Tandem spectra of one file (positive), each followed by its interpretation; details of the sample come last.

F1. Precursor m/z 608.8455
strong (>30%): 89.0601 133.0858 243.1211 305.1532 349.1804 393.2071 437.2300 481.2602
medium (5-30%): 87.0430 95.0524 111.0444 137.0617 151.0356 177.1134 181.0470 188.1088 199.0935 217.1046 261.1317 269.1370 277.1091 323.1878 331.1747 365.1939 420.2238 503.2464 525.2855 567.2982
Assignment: Low-mass fragments fit 111.0444 C6H7O2+, 89.0601 C4H9O2+. Commonly read as 89.0601 (polyethylene glycol unit), though other structures fit. tR 201 s.

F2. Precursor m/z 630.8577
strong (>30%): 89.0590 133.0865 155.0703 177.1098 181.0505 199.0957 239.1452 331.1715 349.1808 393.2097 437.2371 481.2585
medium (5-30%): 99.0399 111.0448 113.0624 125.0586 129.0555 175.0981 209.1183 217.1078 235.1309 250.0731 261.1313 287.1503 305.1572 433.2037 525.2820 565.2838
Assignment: Low-mass fragments fit 133.0865 C6H13O3+, 129.0555 C6H9O3+, 111.0448 C6H7O2+, 89.0590 C4H9O2+. Commonly read as 133.0865 (polyethylene glycol unit), 89.0590 (polyethylene glycol unit), though other structures fit. tR 202 s.

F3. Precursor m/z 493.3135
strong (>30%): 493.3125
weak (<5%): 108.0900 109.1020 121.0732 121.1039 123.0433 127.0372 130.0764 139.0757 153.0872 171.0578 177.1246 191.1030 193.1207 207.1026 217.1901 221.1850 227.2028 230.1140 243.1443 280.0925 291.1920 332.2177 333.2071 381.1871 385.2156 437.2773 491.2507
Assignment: Tentative composition C26H46NaO7+. tR 363 s.

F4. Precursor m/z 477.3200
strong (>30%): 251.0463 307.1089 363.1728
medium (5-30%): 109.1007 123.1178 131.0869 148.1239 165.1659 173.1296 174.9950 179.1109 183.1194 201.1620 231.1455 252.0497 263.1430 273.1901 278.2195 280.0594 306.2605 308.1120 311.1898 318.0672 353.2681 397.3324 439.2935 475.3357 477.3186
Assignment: Low-mass fragments fit 123.1178 C9H15+, 109.1007 C8H13+. tR 427 s.

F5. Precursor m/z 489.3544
strong (>30%): 233.1156 [C12H18NaO3+] 489.3549 [C28H50NaO5+ (precursor)]
medium (5-30%): 234.1174 235.1300 [C12H20NaO3+] 251.1268 361.1964 [C19H30NaO5+]
weak (<5%): 101.0572 114.0566 153.1073 155.0378 165.1175 215.1016 274.1458 362.1888
Assignment: Ion C28H50NaO5+, likely [M+Na]+ of C28H50O5; structure open. This scan alone may not settle the call. tR 494 s.

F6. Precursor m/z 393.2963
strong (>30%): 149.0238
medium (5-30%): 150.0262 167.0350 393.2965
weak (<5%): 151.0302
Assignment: Ion C22H42NaO4+, likely [M+Na]+ of C22H42O4; structure open. tR 495 s.

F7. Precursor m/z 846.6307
strong (>30%): 227.2007 [C14H27O2+]
medium (5-30%): 147.0780 173.0981 207.0998 228.2053 233.1888 [C16H25O+] 277.2126 278.2206 317.1759 [C19H25O4+] 321.2379 359.2727 [C27H35+] 843.5610 843.5728 844.5820 845.0767
weak (<5%): 121.0652 [C8H9O+] 125.0608 [C7H9O2+] 189.1644 193.1216 [C12H17O2+] 290.1091 [C8H20NO10+] 305.1628 361.2370 [C22H33O4+] 367.1728 483.3626 587.3574 647.4908 679.4608 [C35H67O12+] 810.8762
Assignment: Tentative composition C46H88NO12+. tR 515 s.

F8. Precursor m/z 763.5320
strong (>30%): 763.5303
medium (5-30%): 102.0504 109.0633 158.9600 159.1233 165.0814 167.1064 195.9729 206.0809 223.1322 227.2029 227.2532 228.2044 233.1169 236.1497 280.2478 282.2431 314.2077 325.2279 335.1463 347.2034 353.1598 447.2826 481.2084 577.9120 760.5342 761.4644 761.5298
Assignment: Low-mass fragments fit 159.1233 C6H15N4O+. tR 520 s.

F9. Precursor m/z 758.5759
strong (>30%): 227.2005 [C14H27O2+]
medium (5-30%): 209.0864 228.2047 233.1882 234.1909 262.2715 277.2136 501.2935 605.4312 756.4926 756.9824
weak (<5%): 87.0435 147.0817 172.1196 190.0392 194.1211 205.1585 [C14H21O+] 227.2507 267.1300 319.2011 349.1319 359.2206 500.2794 501.2226 501.2803 504.3018 505.3232 755.4579
Assignment: Tentative composition C42H80NO10+. tR 520 s.

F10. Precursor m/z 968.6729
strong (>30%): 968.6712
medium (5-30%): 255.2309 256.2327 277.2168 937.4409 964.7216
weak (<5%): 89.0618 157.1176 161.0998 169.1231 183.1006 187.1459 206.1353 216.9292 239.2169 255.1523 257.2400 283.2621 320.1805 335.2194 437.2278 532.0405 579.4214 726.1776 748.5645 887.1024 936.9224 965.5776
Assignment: Low-mass fragments fit 169.1231 C10H17O2+. tR 533 s.

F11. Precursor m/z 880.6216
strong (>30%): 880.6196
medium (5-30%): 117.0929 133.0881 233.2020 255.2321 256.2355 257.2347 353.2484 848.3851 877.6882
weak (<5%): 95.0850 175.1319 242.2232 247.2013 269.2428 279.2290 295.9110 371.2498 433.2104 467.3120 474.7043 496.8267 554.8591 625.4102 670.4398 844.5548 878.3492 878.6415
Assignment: Low-mass fragments fit 95.0850 C7H11+. tR 538 s.

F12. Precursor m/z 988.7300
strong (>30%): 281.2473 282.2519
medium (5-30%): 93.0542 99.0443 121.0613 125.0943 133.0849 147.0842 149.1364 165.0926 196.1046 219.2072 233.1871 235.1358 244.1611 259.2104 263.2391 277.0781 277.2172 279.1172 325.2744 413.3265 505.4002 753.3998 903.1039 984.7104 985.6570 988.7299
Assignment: Low-mass fragments fit 93.0542 C3H9O3+. tR 539 s.

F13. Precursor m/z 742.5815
strong (>30%): 255.2321 [C16H31O2+]
medium (5-30%): 117.0901 [C6H13O2+] 256.2351 257.2402 277.2169 [C18H29O2+] 438.2873 742.5809 [C42H80NO9+ (precursor)]
weak (<5%): 121.0634 175.1345 203.1298 211.2044 233.1894 [C16H25O+] 299.2555 409.2754 486.2843 519.3926 739.5581 740.3282 740.5137
Assignment: Tentative composition C42H80NO9+. tR 546 s.
Possible structures for C42H76O9 [M+NH4]+ (probability): CCCCCCCCCCCCCC(=O)OCCOCCOCCOCCOCCOCCOCCOc1ccc(CCCCCCCC)cc1 (in silico): 0.23; something else: 0.77

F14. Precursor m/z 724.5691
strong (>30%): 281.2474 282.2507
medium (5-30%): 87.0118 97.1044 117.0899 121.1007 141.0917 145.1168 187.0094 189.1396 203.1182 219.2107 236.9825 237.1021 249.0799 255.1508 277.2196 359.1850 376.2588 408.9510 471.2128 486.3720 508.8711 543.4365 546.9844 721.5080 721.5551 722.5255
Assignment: Low-mass fragments fit 141.0917 C8H13O2+, 121.1007 C9H13+. tR 553 s.

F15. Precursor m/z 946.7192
strong (>30%): 283.2637 [C18H35O2+]
medium (5-30%): 233.1911 [C16H25O+] 277.2166 [C18H29O2+] 284.2664 946.7179 [C52H100NO13+ (precursor)]
weak (<5%): 133.0855 278.2193
Assignment: [M+NH4]+ of C52H96O13; a weak lead is CCCCCCCCCCCCCCCC(=O)OCCOCCOCCOCCOCCOCCOCCOCCOCCOCCOCCOc1ccc(CCCCCCCC)cc1 or something close to it. tR 558 s.
Possible structures for C52H96O13 [M+NH4]+ (probability): CCCCCCCCCCCCCCCC(=O)OCCOCCOCCOCCOCCOCCOCCOCCOCCOCCOCCOc1ccc(CCCCCCCC)cc1: 0.56; something else: 0.44

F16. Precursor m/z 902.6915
strong (>30%): 283.2636 [C18H35O2+]
medium (5-30%): 233.1906 [C16H25O+] 277.2160 [C18H29O2+] 284.2668 902.6923 [C50H96NO12+ (precursor)]
weak (<5%): 285.2683
Assignment: [M+NH4]+ of C50H92O12; a weak lead is CCCCCCCCCCCCCCCC(=O)OCCOCCOCCOCCOCCOCCOCCOCCOCCOCCOc1ccc(CCCCCCCC)cc1 or something close to it. tR 561 s.
Possible structures for C50H92O12 [M+NH4]+ (probability): CCCCCCCCCCCCCCCC(=O)OCCOCCOCCOCCOCCOCCOCCOCCOCCOCCOc1ccc(CCCCCCCC)cc1: 0.68; something else: 0.32

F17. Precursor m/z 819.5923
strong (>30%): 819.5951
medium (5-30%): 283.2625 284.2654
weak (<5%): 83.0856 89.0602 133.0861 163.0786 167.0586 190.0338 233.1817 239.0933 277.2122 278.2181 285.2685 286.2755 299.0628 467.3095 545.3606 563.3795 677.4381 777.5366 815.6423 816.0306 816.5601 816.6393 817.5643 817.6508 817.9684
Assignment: Low-mass fragments fit 89.0602 C4H9O2+, 83.0856 C6H11+. tR 565 s.

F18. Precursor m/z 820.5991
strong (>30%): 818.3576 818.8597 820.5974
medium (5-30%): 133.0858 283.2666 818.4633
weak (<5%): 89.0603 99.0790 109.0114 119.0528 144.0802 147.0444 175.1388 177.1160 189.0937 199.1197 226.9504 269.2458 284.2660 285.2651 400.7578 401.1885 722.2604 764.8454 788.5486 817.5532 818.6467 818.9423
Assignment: Tentative composition C40H86NO15+. This spectrum alone may not be enough to confirm it. tR 566 s.

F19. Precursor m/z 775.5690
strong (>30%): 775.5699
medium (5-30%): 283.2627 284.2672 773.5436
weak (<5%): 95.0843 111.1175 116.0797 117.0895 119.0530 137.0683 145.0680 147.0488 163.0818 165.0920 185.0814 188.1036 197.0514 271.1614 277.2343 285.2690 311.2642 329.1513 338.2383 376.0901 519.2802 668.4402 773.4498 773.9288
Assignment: Tentative composition C44H80NaO9+. This ion alone may not settle the call. tR 569 s.

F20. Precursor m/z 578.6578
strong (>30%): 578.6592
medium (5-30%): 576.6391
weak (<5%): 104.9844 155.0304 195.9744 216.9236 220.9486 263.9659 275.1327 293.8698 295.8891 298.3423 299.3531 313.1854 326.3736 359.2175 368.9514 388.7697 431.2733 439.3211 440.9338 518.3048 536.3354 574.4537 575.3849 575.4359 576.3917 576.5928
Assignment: Tentative composition C40H84N+. This scan alone may not settle the call. tR 593 s.

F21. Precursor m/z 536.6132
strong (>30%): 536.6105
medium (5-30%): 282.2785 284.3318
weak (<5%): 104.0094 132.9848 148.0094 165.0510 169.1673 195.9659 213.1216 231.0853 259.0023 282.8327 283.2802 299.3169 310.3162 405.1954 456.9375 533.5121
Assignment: Composition C37H78N+; not identified further. This scan alone may not settle the call. tR 593 s.

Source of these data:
Species: Homo sapiens
Acquired on: maXis
Extract: methanol 100%
Material: face skin swab
Treatment: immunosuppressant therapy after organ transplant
Clinical group: transplant recipients, chronic illness
Time: clinic visit
Side: Right
Method: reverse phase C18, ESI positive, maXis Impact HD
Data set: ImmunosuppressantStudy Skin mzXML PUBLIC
